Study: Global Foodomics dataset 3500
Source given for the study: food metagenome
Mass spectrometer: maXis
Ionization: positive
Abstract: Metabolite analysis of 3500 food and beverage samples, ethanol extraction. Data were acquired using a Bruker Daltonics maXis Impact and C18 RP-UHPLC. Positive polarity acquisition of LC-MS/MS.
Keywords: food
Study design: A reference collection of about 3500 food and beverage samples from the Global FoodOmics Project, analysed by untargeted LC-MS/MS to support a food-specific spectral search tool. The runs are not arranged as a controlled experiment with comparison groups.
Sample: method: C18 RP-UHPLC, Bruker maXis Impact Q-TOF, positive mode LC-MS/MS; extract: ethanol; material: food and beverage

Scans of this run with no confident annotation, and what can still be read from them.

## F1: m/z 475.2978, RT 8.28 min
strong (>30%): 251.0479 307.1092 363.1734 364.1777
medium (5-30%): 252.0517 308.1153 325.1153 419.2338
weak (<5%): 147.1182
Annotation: Ion C28H44O4P+, likely [M+H]+ of C28H43O4P; structure open.

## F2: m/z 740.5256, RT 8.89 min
strong (>30%): 184.0741 313.2752 [C22H35N+•] 599.5034 [C39H67O4+] 600.5077 603.5412 605.5513 [C39H73O4+]
medium (5-30%): 109.1032 133.0995 306.2814 308.2914 314.2793 433.2353 [C21H38O7P+] 601.5082 604.5395
Annotation: Ion formula C41H75NO8P+; adduct and structure open. This scan alone may not settle the call. Confidence 0.91.

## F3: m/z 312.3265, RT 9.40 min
strong (>30%): 312.3269 [precursor]
medium (5-30%): 88.0764 [C4H10NO+]
weak (<5%): 189.0549
Annotation: Ion formula C20H42NO+; adduct and structure open. This scan alone may not settle the call. Confidence 0.97.
Possible structures for C20H41NO [M+H]+ (probability): 4-hexadecylmorpholine, CCCCCCCCCCCCCCCCN1CCOCC1 0.06; N-hexadecylbutanamide, CCCCCCCCCCCCCCCCNC(=O)CCC 0.06; N-hexadecyl-2-methylpropanamide, CCCCCCCCCCCCCCCCNC(=O)C(C)C 0.03; Icosanamide, CCCCCCCCCCCCCCCCCCCC(N)=O 0.03; other 0.82

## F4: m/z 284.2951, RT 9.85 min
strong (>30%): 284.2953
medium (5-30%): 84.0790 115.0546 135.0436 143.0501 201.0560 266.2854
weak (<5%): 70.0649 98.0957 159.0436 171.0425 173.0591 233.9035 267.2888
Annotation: Ion formula C18H38NO+; adduct and structure open. This scan alone may not settle the call.

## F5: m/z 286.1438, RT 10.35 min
strong (>30%): 135.0427 201.0539 [C12H9O3+ loss of C5H11N]
medium (5-30%): 115.0535 [C9H7+] 143.0513 159.0429 [C10H7O2+] 171.0439 [C11H7O2+] 173.0616 202.0579 210.8828 220.8708 228.8933 233.8943 246.9054 284.2940
Annotation: Ion formula C17H20NO3+; adduct and structure open. Likely class: Benzodioxoles. This scan alone may not settle the call. Confidence 0.98.

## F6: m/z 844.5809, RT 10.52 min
strong (>30%): 844.5793 [precursor]
medium (5-30%): 505.3356
weak (<5%): 117.0926 184.0708 186.1237 389.2503 447.2992 [C25H45NaO3P+] 506.3424 563.3785 621.4166 [C35H60NO6P+•] 680.4644 737.5045 [C40H75NaO8P+] 795.5317 841.6923
Annotation: Best ion formula, uncertain: C47H84NNaO8P+. Another ion of the same compound would help confirm this. Confidence 0.60.

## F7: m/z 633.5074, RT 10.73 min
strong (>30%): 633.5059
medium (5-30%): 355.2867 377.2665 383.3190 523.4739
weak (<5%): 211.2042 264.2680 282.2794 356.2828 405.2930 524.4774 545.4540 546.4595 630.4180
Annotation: Ion formula C37H70NaO6+; adduct and structure open. This scan alone may not settle the call.

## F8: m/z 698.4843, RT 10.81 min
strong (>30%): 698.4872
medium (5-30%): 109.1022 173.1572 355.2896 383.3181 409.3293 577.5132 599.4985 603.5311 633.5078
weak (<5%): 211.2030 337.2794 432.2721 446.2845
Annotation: Best ion formula, uncertain: C39H70O8P+. The selected precursor is its M+1 isotope peak.

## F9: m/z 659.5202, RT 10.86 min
strong (>30%): 659.5221 [precursor]
medium (5-30%): 355.2854 377.2672 549.4822 [C33H66NaO4+]
weak (<5%): 211.2063 265.2607 356.2923 378.2746 403.2743 409.3323 [C25H45O4+] 410.3379 431.3093 550.4936 571.4751
Annotation: Ion formula C39H72NaO6+; adduct and structure open. Confidence 1.00.

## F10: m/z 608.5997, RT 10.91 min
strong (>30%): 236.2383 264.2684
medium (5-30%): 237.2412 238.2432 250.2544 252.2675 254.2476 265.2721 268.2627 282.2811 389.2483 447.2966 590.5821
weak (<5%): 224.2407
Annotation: Ion formula C39H78NO3+; adduct and structure open. This scan alone may not settle the call.

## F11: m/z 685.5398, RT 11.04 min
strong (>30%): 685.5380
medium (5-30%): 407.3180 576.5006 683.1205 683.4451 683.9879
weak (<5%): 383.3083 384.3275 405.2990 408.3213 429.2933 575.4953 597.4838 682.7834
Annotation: Ion formula C41H74NaO6+; adduct and structure open. This scan alone may not settle the call.

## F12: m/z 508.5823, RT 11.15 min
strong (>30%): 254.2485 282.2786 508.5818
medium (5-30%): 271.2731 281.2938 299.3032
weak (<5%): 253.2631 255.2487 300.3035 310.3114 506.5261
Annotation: Best ion formula, uncertain: C35H74N+. This scan alone may not settle the call.

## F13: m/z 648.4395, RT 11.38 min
strong (>30%): 648.4403 [precursor]
medium (5-30%): 438.2834 [C28H40NOS+]
weak (<5%): 117.0937 264.2677 [C18H34N+] 371.2414 [C21H34NNaO3+•] 380.2505 [C24H37NaS+•] 389.2523 409.2646 [C23H39NO3S+•] 447.2944 496.3281 505.3379 563.3735 [C34H54NNaO2S+•] 621.4044 645.5371
Annotation: Best ion formula, uncertain: C39H63NNaO3S+. This scan alone may not settle the call. Confidence 0.66.

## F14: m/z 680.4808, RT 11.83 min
strong (>30%): 495.2655 [C30H40O4P+] 551.3311 552.3304 607.3887 [C38H56O4P+ loss of C4H11N] 663.4551 [C42H64O4P+ loss of NH3] 664.4578 [C42H65O4P+•] 677.4503
medium (5-30%): 439.2002 496.2814 608.3956 [C38H57O4P+•] 609.4006 677.3985 678.4304
Annotation: Likely Tris(2,4-di-tert-butylphenyl)phosphate, CC(C)(C)c1ccc(OP(=O)(Oc2ccc(C(C)(C)C)cc2C(C)(C)C)Oc2ccc(C(C)(C)C)cc2C(C)(C)C)c(C(C)(C)C)c1 (C42H63O4P, [M+NH4]+). Confidence 0.78.
Possible structures for C42H63O4P [M+NH4]+ (probability): Tris(2,4-di-tert-butylphenyl)phosphate, CC(C)(C)c1ccc(OP(=O)(Oc2ccc(C(C)(C)C)cc2C(C)(C)C)Oc2ccc(C(C)(C)C)cc2C(C)(C)C)c(C(C)(C)C)c1 0.78; other 0.22

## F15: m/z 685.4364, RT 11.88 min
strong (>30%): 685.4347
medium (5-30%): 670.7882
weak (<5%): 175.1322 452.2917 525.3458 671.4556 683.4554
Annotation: Ion formula C42H63NaO4P+; adduct and structure open. Another ion of the same compound would help confirm this.

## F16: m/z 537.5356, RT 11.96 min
strong (>30%): 282.2799 [C18H36NO+]
medium (5-30%): 281.2945 [C18H37N2+] 283.2827 299.3053 [C18H39N2O+]
weak (<5%): 284.2849 300.3086 310.3106 537.5372 [precursor]
Annotation: Tentatively N-[2-(hexadecanoylamino)ethyl]hexadecanamide, CCCCCCCCCCCCCCCC(=O)NCCNC(=O)CCCCCCCCCCCCCCC or a related isomer (C34H68N2O2, [M+H]+). Confidence 0.68.
Possible structures for C34H68N2O2 [M+H]+ (probability): N-[2-(hexadecanoylamino)ethyl]hexadecanamide, CCCCCCCCCCCCCCCC(=O)NCCNC(=O)CCCCCCCCCCCCCCC 0.68; other 0.32

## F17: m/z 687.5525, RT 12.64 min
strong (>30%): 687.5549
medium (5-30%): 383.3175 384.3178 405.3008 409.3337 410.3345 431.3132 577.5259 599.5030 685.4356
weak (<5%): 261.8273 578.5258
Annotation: Ion formula C41H76NaO6+; adduct and structure open. This scan alone may not settle the call.

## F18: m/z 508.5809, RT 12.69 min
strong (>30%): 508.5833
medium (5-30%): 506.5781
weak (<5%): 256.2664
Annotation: Best ion formula, uncertain: C35H74N+. This scan alone may not settle the call.

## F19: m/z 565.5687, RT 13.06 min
strong (>30%): 282.2792 [C18H36NO+] 299.3052 [C18H39N2O+] 310.3107 [C20H40NO+]
medium (5-30%): 281.2938 [C18H37N2+] 283.2827 300.3080 309.3257 [C20H41N2+] 311.3131 312.3178 327.3365 [C20H43N2O+] 328.3397 563.3919 565.5711 [precursor]
weak (<5%): 284.2875
Annotation: Tentatively N-[2-(hexadecanoylamino)ethyl]octadecanamide, CCCCCCCCCCCCCCCCCC(=O)NCCNC(=O)CCCCCCCCCCCCCCC or a related isomer (C36H72N2O2, [M+H]+). Confidence 0.55.
Possible structures for C36H72N2O2 [M+H]+ (probability): N-[2-(hexadecanoylamino)ethyl]octadecanamide, CCCCCCCCCCCCCCCCCC(=O)NCCNC(=O)CCCCCCCCCCCCCCC 0.55; other 0.45

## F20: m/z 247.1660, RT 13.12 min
strong (>30%): 124.0871 [C6H10N3+]
medium (5-30%): 125.0884 148.0868 [C8H10N3+ loss of C4H9N3] 165.1147
weak (<5%): 107.0598 [C6H7N2+]
Annotation: Best ion formula, uncertain: C12H19N6+. Confidence 0.74.

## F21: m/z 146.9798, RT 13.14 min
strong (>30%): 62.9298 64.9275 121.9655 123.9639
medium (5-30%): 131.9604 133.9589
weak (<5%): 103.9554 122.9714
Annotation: Likely inorganic or metal-containing ion. Confidence 0.80.

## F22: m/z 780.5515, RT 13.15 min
strong (>30%): 146.9813 [C2H5NaO4P+] 184.0729 597.4861 721.4779 [C39H71NaO8P+ loss of C3H9N] 722.4802 780.5512 [precursor]
medium (5-30%): 86.0961 [C5H12N+] 575.5031 [C37H67O4+] 576.5093 577.5146 [C35H70NaO4+] 598.4891 599.4996 723.4880 724.4966
Annotation: Ion C42H80NNaO8P+, likely [M+Na]+ of C42H80NO8P; structure open. Confidence 0.74.

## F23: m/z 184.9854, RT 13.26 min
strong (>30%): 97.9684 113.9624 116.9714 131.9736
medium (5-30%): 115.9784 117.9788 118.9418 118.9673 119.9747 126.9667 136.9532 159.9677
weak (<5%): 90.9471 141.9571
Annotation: Likely inorganic or metal-containing ion. Confidence 0.80.

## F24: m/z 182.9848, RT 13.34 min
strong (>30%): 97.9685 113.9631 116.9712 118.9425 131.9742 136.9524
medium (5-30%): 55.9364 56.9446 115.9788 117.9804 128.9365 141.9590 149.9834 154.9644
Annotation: Likely inorganic or metal-containing ion. Confidence 0.80.
